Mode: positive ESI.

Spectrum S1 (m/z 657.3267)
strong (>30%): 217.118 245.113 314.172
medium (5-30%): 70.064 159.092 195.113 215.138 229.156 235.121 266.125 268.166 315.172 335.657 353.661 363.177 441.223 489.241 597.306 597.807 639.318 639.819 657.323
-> Candidate ion formulas, none certain: C40H46N2NaO5+ (86% of fragment height). By mass alone: 70.064 C4H8N+. tR 2.7 min.

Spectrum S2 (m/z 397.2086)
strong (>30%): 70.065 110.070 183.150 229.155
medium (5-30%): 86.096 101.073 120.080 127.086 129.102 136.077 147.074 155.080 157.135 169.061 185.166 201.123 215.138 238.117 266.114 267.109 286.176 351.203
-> C18H29N4O6+; most likely C18H28N4O6 as [M+H]+. No structure assigned. tR 2.7 min.
Possible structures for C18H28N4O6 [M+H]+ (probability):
  CCC(C)C(NC(=O)C1CCCN1C(=O)CNC(=O)C1CCC(=O)N1)C(=O)O (in silico) (11%)
  CC(C)CC(NC(=O)C1CCCN1C(=O)CNC(=O)C1CCC(=O)N1)C(=O)O (in silico) (4%)
  not listed (85%)
Peak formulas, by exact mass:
  70.065: C4H8N+
  86.096: C5H12N+
  110.070: C5H8N3+
  120.080: C8H10N+
  127.086: C6H11N2O+
  129.102: C6H13N2O+
  155.080: C7H11N2O2+
  169.061: C7H9N2O3+
  183.150: C10H19N2O+
  201.123: C9H17N2O3+ (C9H12N2O3 lost)
  215.138: C10H19N2O3+ (C8H10N2O3 lost)
  229.155: C11H21N2O3+ (C7H8N2O3 lost)
  238.117: C11H16N3O3+ (C7H13NO3 lost)
  266.114: C12H16N3O4+ (C6H13NO2 lost)
  267.109: C11H15N4O4+ (C7H14O2 lost)
  286.176: C13H24N3O4+ (C5H5NO2 lost)
  351.203: C17H27N4O4+ (CH2O2 lost)

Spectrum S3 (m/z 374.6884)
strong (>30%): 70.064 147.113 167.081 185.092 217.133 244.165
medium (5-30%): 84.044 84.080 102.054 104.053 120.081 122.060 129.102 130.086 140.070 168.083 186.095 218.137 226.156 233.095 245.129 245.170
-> By mass alone: 120.081 C8H10N+, 102.054 C4H8NO2+, 84.080 C5H10N+, 84.044 C4H6NO+, 70.064 C4H8N+. tR 2.8 min.

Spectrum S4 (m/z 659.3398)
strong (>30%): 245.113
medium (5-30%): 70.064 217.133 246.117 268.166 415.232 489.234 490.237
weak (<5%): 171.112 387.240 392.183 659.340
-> Likely CC(NC(=O)C(N)C(C)C)C(=O)N1CCCC1C(=O)NC(Cc1ccccc1)C(=O)N1CCCC1C(=O)NC(CCC(=O)O)C(=O)O or a close isomer (C32H46N6O9, [M+H]+). Likely class: Carboxylic acids and derivatives. tR 3.0 min.
Possible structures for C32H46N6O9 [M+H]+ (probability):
  CC(NC(=O)C(N)C(C)C)C(=O)N1CCCC1C(=O)NC(Cc1ccccc1)C(=O)N1CCCC1C(=O)NC(CCC(=O)O)C(=O)O (80%)
  not listed (20%)
Peak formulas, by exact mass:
  70.064: C4H8N+
  171.112: C8H15N2O2+
  217.133: C13H17N2O+
  268.166: C13H22N3O3+
  659.340: C32H47N6O9+ (precursor)

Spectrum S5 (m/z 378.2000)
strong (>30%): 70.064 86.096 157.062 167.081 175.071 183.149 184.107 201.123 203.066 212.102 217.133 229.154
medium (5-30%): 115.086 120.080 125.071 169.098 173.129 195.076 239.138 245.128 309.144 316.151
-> Likely magnesium adduct ion: MgC18H30N2O5+. tR 3.0 min.

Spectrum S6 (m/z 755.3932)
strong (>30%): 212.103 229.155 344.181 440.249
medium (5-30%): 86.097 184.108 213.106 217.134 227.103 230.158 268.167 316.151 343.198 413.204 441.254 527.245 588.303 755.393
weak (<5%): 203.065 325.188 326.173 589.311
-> C33H55N8O12+; most likely C33H54N8O12 as [M+H]+. No structure assigned. tR 3.1 min.
Peak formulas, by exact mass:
  86.097: C5H12N+
  184.108: C8H14N3O2+
  203.065: C7H11N2O5+
  212.103: C9H14N3O3+
  217.134: C13H17N2O+
  229.155: C11H21N2O3+
  755.393: C33H55N8O12+ (precursor)

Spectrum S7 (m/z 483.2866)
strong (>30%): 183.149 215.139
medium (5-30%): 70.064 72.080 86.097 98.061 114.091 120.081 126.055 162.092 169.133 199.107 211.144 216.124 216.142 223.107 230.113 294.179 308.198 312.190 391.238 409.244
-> By mass alone: 120.081 C8H10N+, 98.061 C5H8NO+, 86.097 C5H12N+, 72.080 C4H10N+, 70.064 C4H8N+. tR 3.2 min.

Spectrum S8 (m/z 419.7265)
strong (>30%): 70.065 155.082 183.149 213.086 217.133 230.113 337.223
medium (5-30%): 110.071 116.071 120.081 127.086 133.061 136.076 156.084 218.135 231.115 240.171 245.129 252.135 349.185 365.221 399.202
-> By mass alone: 120.081 C8H10N+, 116.071 C5H10NO2+, 70.065 C4H8N+. tR 3.2 min.

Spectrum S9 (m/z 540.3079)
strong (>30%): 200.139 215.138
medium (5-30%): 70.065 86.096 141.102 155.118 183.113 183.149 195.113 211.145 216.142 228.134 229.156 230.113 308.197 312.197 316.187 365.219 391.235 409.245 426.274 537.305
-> By mass alone: 155.118 C8H15N2O+, 86.096 C5H12N+, 70.065 C4H8N+. tR 3.2 min.

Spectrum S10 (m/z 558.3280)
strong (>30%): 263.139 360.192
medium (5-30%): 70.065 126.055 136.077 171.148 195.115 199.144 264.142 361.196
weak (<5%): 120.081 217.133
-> Likely CC(C)C(N)C(=O)NC(C(=O)N1CCCC1C(=O)N1CCCC1C(=O)NC(Cc1ccccc1)C(=O)O)C(C)C or a close isomer (C29H43N5O6, [M+H]+). tR 3.3 min.
Possible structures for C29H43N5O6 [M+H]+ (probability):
  CC(C)C(N)C(=O)NC(C(=O)N1CCCC1C(=O)N1CCCC1C(=O)NC(Cc1ccccc1)C(=O)O)C(C)C (77%)
  not listed (23%)
Peak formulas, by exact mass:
  70.065: C4H8N+
  120.081: C8H10N+
  126.055: C6H8NO2+
  136.077: C8H10NO+
  171.148: C9H19N2O+
  195.115: C15H15+
  199.144: C10H19N2O2+
  217.133: C13H17N2O+
  263.139: C14H19N2O3+
  360.192: C19H26N3O4+ (C10H18N2O2 lost)

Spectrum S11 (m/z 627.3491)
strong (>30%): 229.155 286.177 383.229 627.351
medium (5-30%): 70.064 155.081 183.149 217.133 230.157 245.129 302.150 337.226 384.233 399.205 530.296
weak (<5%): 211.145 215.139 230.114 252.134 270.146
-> Likely Isoleucine, L-prolyl-phenylalanyl-prolylglycyl-prolyl-, CCC(C)C(NC(=O)C1CCCN1C(=O)CNC(=O)C1CCCN1C(=O)C(Cc1ccccc1)NC(=O)C1CCCN1)C(=O)O or a close isomer (C32H46N6O7, [M+H]+). tR 3.3 min.
Possible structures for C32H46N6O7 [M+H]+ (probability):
  Isoleucine, L-prolyl-phenylalanyl-prolylglycyl-prolyl-, CCC(C)C(NC(=O)C1CCCN1C(=O)CNC(=O)C1CCCN1C(=O)C(Cc1ccccc1)NC(=O)C1CCCN1)C(=O)O (70%)
  CC(C)CC(NC(=O)C1CCCN1C(=O)CNC(=O)C1CCCN1C(=O)C(Cc1ccccc1)NC(=O)C1CCCN1)C(=O)O (in silico) (3%)
  not listed (27%)
Peak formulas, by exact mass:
  70.064: C4H8N+
  155.081: C7H11N2O2+
  183.149: C10H19N2O+
  211.145: C11H19N2O2+
  215.139: C10H19N2O3+
  217.133: C13H17N2O+
  229.155: C11H21N2O3+
  230.114: C9H16N3O4+
  245.129: C14H17N2O2+
  252.134: C12H18N3O3+
  302.150: C16H20N3O3+
  337.226: C22H29N2O+
  399.205: C21H27N4O4+
  530.296: C27H40N5O6+ (C5H7NO lost)
  627.351: C32H47N6O7+ (precursor)

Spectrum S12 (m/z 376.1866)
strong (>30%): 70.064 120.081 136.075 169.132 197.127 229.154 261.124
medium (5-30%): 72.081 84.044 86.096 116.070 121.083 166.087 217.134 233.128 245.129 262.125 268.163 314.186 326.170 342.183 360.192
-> Candidate ion formulas, none certain: C19H26N3O5+ (90% of fragment height). By mass alone: 120.081 C8H10N+, 116.070 C5H10NO2+, 86.096 C5H12N+, 84.044 C4H6NO+, 72.081 C4H10N+, 70.064 C4H8N+. tR 3.3 min.

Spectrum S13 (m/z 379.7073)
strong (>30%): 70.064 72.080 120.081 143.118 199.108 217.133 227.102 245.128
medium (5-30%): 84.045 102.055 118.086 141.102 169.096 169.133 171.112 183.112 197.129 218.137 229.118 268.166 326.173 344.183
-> By mass alone: 120.081 C8H10N+, 118.086 C5H12NO2+, 102.055 C4H8NO2+, 84.045 C4H6NO+, 72.080 C4H10N+, 70.064 C4H8N+. tR 3.3 min.

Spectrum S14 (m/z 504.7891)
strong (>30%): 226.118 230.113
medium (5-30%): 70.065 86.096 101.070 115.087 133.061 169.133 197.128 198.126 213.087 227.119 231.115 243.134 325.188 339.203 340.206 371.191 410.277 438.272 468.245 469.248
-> By mass alone: 115.087 C5H11N2O+, 101.070 C4H9N2O+, 86.096 C5H12N+, 70.065 C4H8N+. tR 3.3 min.

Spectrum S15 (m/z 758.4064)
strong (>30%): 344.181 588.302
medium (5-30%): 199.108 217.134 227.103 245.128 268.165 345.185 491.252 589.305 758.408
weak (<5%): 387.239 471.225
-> C37H56N7O10+; most likely C37H55N7O10 as [M+H]+. No structure assigned. tR 3.3 min.
Possible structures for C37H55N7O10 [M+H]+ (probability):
  CC(NC(=O)C(N)C(C)C)C(=O)N1CCCC1C(=O)NC(Cc1ccccc1)C(=O)N1CCCC1C(=O)NC(CCC(=O)O)C(=O)NC(C(=O)O)C(C)C (in silico) (22%)
  not listed (78%)
Peak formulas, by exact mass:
  199.108: C9H15N2O3+
  217.134: C13H17N2O+
  245.128: C14H17N2O2+
  268.165: C13H22N3O3+
  758.408: C37H56N7O10+ (precursor)

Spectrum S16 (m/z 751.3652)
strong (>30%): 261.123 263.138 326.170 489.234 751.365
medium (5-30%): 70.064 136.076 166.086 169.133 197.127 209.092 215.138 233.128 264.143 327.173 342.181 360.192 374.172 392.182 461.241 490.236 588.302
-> Likely CC(C)C(NC(=O)C1CCCN1C(=O)C(N)Cc1ccc(O)cc1)C(=O)NC(CCC(=O)O)C(=O)N1CCCC1C(=O)NC(Cc1ccccc1)C(=O)O or a close isomer (C38H50N6O10, [M+H]+). tR 3.3 min.
Possible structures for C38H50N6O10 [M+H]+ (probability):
  CC(C)C(NC(=O)C1CCCN1C(=O)C(N)Cc1ccc(O)cc1)C(=O)NC(CCC(=O)O)C(=O)N1CCCC1C(=O)NC(Cc1ccccc1)C(=O)O (77%)
  not listed (23%)
Peak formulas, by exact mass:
  70.064: C4H8N+
  136.076: C8H10NO+
  166.086: C9H12NO2+
  169.133: C9H17N2O+
  197.127: C10H17N2O2+
  209.092: C10H13N2O3+
  215.138: C10H19N2O3+
  233.128: C13H17N2O2+
  261.123: C14H17N2O3+
  263.138: C14H19N2O3+
  326.170: C15H24N3O5+
  342.181: C19H24N3O3+
  360.192: C19H26N3O4+
  751.365: C38H51N6O10+ (precursor)

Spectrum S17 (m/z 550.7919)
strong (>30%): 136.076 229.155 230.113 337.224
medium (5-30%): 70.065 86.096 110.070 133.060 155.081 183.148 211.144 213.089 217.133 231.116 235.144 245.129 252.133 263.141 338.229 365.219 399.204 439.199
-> By mass alone: 86.096 C5H12N+, 70.065 C4H8N+. tR 3.4 min.

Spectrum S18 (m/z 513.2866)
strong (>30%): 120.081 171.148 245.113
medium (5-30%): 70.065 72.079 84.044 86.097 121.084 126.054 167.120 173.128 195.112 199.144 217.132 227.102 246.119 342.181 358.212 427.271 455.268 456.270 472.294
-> By mass alone: 120.081 C8H10N+, 86.097 C5H12N+, 84.044 C4H6NO+, 70.065 C4H8N+. tR 3.4 min.

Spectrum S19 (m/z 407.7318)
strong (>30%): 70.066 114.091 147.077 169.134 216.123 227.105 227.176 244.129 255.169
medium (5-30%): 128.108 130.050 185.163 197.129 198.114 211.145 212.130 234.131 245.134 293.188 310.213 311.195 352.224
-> By mass alone: 130.050 C5H8NO3+, 70.066 C4H8N+. tR 3.5 min.

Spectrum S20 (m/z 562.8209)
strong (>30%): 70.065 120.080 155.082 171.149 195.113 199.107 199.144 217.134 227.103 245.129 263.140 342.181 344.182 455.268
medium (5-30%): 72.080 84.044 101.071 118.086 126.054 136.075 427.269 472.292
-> By mass alone: 120.080 C8H10N+, 118.086 C5H12NO2+, 101.071 C4H9N2O+, 84.044 C4H6NO+, 72.080 C4H10N+, 70.065 C4H8N+. tR 3.5 min.

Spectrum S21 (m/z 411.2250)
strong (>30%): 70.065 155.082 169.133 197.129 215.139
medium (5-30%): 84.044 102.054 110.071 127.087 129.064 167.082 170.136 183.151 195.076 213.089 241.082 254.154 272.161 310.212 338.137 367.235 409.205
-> Losses from the precursor: CO2 to 367.235. By mass alone: 102.054 C4H8NO2+, 84.044 C4H6NO+, 70.065 C4H8N+. tR 3.5 min.

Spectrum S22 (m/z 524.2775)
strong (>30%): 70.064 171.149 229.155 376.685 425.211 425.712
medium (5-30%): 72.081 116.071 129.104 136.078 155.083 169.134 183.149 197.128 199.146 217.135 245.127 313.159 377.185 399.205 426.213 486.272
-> By mass alone: 169.134 C9H17N2O+, 116.071 C5H10NO2+, 72.081 C4H10N+, 70.064 C4H8N+. tR 3.6 min.

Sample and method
Mass spectrometer: impact
Time: 72 h
Setting: static 24-well plate, 37 C
Run type: medium control
Medium: LB
Title: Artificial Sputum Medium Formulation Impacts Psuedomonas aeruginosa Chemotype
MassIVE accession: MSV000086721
